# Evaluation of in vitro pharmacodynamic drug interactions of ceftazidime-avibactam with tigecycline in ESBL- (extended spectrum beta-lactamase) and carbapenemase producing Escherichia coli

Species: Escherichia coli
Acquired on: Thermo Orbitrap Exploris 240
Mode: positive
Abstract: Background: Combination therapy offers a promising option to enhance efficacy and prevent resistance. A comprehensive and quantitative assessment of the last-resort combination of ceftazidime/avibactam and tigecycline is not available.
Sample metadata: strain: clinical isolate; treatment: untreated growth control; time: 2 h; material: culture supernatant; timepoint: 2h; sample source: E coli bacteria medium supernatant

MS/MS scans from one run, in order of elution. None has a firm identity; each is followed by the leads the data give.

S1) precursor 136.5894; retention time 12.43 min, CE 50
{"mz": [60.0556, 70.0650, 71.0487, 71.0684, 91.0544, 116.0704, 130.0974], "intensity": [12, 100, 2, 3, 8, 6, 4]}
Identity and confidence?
No confident match or formula.

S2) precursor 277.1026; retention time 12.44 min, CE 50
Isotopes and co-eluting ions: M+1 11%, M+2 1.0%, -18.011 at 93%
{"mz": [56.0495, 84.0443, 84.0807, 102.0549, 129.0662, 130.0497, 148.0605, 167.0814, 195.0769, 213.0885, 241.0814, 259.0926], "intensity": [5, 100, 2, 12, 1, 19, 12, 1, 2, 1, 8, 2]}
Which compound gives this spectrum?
Tentatively Glu-glu, NC(CCC(=O)O)C(=O)NC(CCC(=O)O)C(=O)O or a related isomer (C10H16N2O7, [M+H]+).
Chance of each structure for C10H16N2O7 [M+H]+: 70% Glu-glu, NC(CCC(=O)O)C(=O)NC(CCC(=O)O)C(=O)O; 7% .gamma.-Glutamyl-L-glutamic Acid, NC(CCC(=O)NC(CCC(=O)O)C(=O)O)C(=O)O; 23% other
Annotated peaks: m/z 56.0495 C3H6N+; m/z 84.0443 C4H6NO+; m/z 102.0549 C4H8NO2+; m/z 130.0497 C5H8NO3+; m/z 148.0605 C5H10NO4+; m/z 241.0814 C10H13N2O5+ loss of 2 H2O

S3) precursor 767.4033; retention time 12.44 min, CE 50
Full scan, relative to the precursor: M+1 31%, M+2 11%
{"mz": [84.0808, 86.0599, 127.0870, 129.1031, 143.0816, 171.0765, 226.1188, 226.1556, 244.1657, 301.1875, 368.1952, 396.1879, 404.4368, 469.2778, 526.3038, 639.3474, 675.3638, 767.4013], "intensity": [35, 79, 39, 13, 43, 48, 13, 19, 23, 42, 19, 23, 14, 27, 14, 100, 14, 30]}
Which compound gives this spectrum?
Ion formula probably C33H55N10O11+.
Annotated peaks: m/z 84.0808 C5H10N+; m/z 86.0599 C4H8NO+; m/z 127.0870 C6H11N2O+; m/z 143.0816 C6H11N2O2+; m/z 171.0765 C7H11N2O3+; m/z 226.1188 C10H16N3O3+; m/z 226.1556 C11H20N3O2+; m/z 244.1657 C11H22N3O3+; m/z 368.1952 C19H24N6O2+•; m/z 767.4013 C33H55N10O11+ (precursor)

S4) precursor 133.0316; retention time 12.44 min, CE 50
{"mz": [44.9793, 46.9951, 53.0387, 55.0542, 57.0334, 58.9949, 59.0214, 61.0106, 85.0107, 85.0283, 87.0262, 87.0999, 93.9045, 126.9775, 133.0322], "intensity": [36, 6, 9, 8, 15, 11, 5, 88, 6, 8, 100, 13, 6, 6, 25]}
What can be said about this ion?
Ion C5H9O2S+, likely [M+H]+ of C5H8O2S; structure open. The spectrum may be mixed.
Chance of each structure for C5H8O2S [M+H]+: 19% 3-methylsulfanyloxolan-2-one, CSC1CCOC1=O; 81% other
Annotated peaks: m/z 44.9793 CHS+ loss of C4H8O2; m/z 46.9951 CH3S+ loss of C4H6O2; m/z 53.0387 C4H5+ loss of CH4O2S; m/z 55.0542 C4H7+ loss of CH2O2S; m/z 57.0334 C3H5O+ loss of C2H4OS; m/z 58.9949 C2H3S+ loss of C3H6O2; m/z 61.0106 C2H5S+ loss of C3H4O2; m/z 85.0107 C4H5S+ loss of CH4O2; m/z 85.0283 C4H5O2+ loss of CH4S; m/z 87.0262 C4H7S+ loss of CH2O2; m/z 133.0322 C5H9O2S+ (precursor)

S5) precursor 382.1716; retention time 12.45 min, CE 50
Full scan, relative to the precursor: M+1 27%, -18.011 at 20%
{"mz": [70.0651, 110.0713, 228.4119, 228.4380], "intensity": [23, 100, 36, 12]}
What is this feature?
Ion formula probably C16H24N5O6+.
Chance of each structure for C16H23N5O6 [M+H]+: 11% NC(Cc1cnc[nH]1)C(=O)N1CCCC1C(=O)NC(CCC(=O)O)C(=O)O; 6% O=C(O)CCC(NC(=O)C(Cc1cnc[nH]1)NC(=O)C1CCCN1)C(=O)O; 6% NC(Cc1cnc[nH]1)C(=O)NC(CCC(=O)O)C(=O)N1CCCC1C(=O)O; 77% other
Annotated peaks: m/z 70.0651 C4H8N+; m/z 110.0713 C5H8N3+

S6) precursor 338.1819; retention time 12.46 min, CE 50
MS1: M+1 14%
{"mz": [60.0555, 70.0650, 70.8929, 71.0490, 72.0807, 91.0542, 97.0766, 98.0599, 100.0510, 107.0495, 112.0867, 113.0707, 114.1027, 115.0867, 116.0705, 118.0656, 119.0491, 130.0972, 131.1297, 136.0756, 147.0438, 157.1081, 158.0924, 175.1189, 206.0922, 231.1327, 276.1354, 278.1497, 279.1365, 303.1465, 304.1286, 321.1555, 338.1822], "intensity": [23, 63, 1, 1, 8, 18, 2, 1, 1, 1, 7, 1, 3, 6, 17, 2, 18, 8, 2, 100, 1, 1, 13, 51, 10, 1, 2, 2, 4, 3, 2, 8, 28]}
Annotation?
Likely Kyotorphin, N=C(N)NCCCC(NC(=O)C(N)Cc1ccc(O)cc1)C(=O)O or a close isomer (C15H23N5O4, [M+H]+). Likely class: Carboxylic acids and derivatives.
Chance of each structure for C15H23N5O4 [M+H]+: 82% Kyotorphin, N=C(N)NCCCC(NC(=O)C(N)Cc1ccc(O)cc1)C(=O)O; 18% other
Annotated peaks: m/z 70.0650 C4H8N+; m/z 72.0807 C4H10N+; m/z 91.0542 C7H7+; m/z 112.0867 C5H10N3+; m/z 115.0867 C5H11N2O+; m/z 116.0705 C5H10NO2+; m/z 119.0491 C8H7O+; m/z 130.0972 C5H12N3O+; m/z 136.0756 C8H10NO+; m/z 158.0924 C6H12N3O2+; m/z 175.1189 C6H15N4O2+; m/z 206.0922 C10H12N3O2+; m/z 321.1555 C15H21N4O4+ loss of NH3; m/z 338.1822 C15H24N5O4+ (precursor)

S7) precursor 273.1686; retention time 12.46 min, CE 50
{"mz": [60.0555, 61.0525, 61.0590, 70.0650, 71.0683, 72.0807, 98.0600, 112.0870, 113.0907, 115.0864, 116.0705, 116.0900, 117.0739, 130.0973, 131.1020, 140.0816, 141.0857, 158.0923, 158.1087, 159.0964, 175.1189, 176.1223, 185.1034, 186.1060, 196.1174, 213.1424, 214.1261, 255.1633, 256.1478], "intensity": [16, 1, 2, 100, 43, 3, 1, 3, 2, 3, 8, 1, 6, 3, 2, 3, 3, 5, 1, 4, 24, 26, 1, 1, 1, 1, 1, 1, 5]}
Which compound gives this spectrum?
Fragments with one fitting formula: 70.0650 C4H8N+. Possible markers: 70.0650 (proline immonium). The spectrum may be mixed.

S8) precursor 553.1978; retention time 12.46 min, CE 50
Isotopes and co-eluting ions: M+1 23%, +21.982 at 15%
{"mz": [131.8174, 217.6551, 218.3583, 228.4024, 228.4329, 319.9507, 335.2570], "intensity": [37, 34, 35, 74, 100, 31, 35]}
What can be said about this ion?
Composition C20H33N4O14+; not identified further. This ion alone may not settle the call. Much of the strong signal is not assigned to this ion.

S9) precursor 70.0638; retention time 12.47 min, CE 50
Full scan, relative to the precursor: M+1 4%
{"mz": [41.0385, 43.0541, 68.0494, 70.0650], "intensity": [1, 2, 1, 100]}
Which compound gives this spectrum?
Ion formula probably C4H8N+.
Annotated peaks: m/z 41.0385 C3H5+ loss of CH3N; m/z 43.0541 C3H7+ loss of HCN; m/z 70.0650 C4H8N+ (precursor)

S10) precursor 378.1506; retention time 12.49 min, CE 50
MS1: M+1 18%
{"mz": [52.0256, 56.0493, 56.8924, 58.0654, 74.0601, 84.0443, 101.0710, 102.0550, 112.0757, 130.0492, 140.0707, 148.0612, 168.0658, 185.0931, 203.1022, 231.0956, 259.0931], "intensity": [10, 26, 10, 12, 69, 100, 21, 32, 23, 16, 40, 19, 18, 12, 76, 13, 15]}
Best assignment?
Tentatively Thr-Glu-Glu, CC(O)C(N)C(=O)NC(CCC(=O)O)C(=O)NC(CCC(=O)O)C(=O)O or a related isomer (C14H23N3O9, [M+H]+).
Chance of each structure for C14H23N3O9 [M+H]+: 52% Thr-Glu-Glu, CC(O)C(N)C(=O)NC(CCC(=O)O)C(=O)NC(CCC(=O)O)C(=O)O; 48% other
Annotated peaks: m/z 56.0493 C3H6N+; m/z 58.0654 C3H8N+; m/z 74.0601 C3H8NO+; m/z 84.0443 C4H6NO+; m/z 101.0710 C4H9N2O+; m/z 102.0550 C4H8NO2+; m/z 112.0757 C6H10NO+; m/z 130.0492 C5H8NO3+; m/z 140.0707 C7H10NO2+; m/z 148.0612 C5H10NO4+; m/z 168.0658 C8H10NO3+; m/z 203.1022 C8H15N2O4+; m/z 259.0931 C10H15N2O6+

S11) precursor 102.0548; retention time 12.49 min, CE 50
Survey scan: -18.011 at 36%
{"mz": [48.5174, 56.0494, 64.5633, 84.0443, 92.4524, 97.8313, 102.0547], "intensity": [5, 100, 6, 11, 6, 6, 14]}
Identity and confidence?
Composition C4H8NO2+; not identified further. Possibly formed in the source.
Annotated peaks: m/z 56.0494 C3H6N+ loss of CH2O2; m/z 84.0443 C4H6NO+ loss of H2O; m/z 102.0547 C4H8NO2+ (precursor)

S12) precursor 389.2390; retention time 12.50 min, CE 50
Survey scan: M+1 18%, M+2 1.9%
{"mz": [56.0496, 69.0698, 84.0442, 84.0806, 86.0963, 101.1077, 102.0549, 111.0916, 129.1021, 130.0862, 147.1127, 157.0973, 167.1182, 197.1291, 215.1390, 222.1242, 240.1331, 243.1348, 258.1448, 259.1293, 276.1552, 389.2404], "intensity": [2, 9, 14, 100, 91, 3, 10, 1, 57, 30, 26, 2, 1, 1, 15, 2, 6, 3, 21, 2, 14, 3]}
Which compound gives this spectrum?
Tentatively glutamylleucyllysine, CC(C)CC(NC(=O)C(N)CCC(=O)O)C(=O)NC(CCCCN)C(=O)O or a related isomer (C17H32N4O6, [M+H]+). Likely class: Polypeptides.
Chance of each structure for C17H32N4O6 [M+H]+: 21% glutamylleucyllysine, CC(C)CC(NC(=O)C(N)CCC(=O)O)C(=O)NC(CCCCN)C(=O)O; 9% leucylglutamyllysine, CC(C)CC(N)C(=O)NC(CCC(=O)O)C(=O)NC(CCCCN)C(=O)O; 6% glutamylisoleucyllysine, CCC(C)C(NC(=O)C(N)CCC(=O)O)C(=O)NC(CCCCN)C(=O)O; 4% IEK, CCC(C)C(N)C(=O)NC(CCC(=O)O)C(=O)NC(CCCCN)C(=O)O; 60% other
Annotated peaks: m/z 69.0698 C5H9+; m/z 84.0442 C4H6NO+; m/z 84.0806 C5H10N+; m/z 86.0963 C5H12N+; m/z 102.0549 C4H8NO2+; m/z 129.1021 C6H13N2O+; m/z 130.0862 C6H12NO2+; m/z 147.1127 C6H15N2O2+; m/z 215.1390 C10H19N2O3+; m/z 240.1331 C11H18N3O3+; m/z 258.1448 C11H20N3O4+; m/z 276.1552 C11H22N3O5+; m/z 389.2404 C17H33N4O6+ (precursor)

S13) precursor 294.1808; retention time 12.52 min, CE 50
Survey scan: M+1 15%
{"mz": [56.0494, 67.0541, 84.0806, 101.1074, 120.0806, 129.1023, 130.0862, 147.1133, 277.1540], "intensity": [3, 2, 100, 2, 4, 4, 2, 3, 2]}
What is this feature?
Tentatively Lysylphenylalanine, NCCCCC(N)C(=O)NC(Cc1ccccc1)C(=O)O or a related isomer (C15H23N3O3, [M+H]+).
Chance of each structure for C15H23N3O3 [M+H]+: 35% Lysylphenylalanine, NCCCCC(N)C(=O)NC(Cc1ccccc1)C(=O)O; 6% phenylalanyllysine, NCCCCC(NC(=O)C(N)Cc1ccccc1)C(=O)O; 59% other
Annotated peaks: m/z 84.0806 C5H10N+; m/z 129.1023 C6H13N2O+

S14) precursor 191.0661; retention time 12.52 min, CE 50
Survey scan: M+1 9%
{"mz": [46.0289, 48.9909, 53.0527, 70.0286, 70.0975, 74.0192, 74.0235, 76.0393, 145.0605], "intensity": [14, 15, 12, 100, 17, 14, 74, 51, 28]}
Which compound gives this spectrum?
[M+H]+ of C6H10N2O5; best candidate, uncertain: H-ASP(GLY-OH)-OH, NC(CC(=O)NCC(=O)O)C(=O)O.
Chance of each structure for C6H10N2O5 [M+H]+: 53% H-ASP(GLY-OH)-OH, NC(CC(=O)NCC(=O)O)C(=O)O; 8% NC(CC(=O)O)C(=O)NCC(=O)O; 39% other
Annotated peaks: m/z 46.0289 CH4NO+; m/z 70.0286 C3H4NO+; m/z 74.0235 C2H4NO2+; m/z 76.0393 C2H6NO2+; m/z 145.0605 C5H9N2O3+ loss of CH2O2

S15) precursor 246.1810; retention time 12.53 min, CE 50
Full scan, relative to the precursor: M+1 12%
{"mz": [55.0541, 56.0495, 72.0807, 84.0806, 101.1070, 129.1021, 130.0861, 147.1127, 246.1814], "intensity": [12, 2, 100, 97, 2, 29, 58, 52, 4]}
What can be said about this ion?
Tentatively Valyllysine, CC(C)C(N)C(=O)NC(CCCCN)C(=O)O or a related isomer (C11H23N3O3, [M+H]+). Likely class: Carboxylic acids and derivatives.
Chance of each structure for C11H23N3O3 [M+H]+: 62% Valyllysine, CC(C)C(N)C(=O)NC(CCCCN)C(=O)O; 38% other
Annotated peaks: m/z 55.0541 C4H7+; m/z 72.0807 C4H10N+; m/z 84.0806 C5H10N+; m/z 129.1021 C6H13N2O+; m/z 130.0861 C6H12NO2+; m/z 147.1127 C6H15N2O2+ loss of C5H9NO; m/z 246.1814 C11H24N3O3+ (precursor)

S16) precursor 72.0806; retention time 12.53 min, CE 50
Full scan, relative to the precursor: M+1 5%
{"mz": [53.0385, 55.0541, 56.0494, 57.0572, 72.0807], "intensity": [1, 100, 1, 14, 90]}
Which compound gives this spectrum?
Composition C4H10N+; not identified further. Possibly formed in the source.
Annotated peaks: m/z 55.0541 C4H7+ loss of NH3; m/z 72.0807 C4H10N+ (precursor)
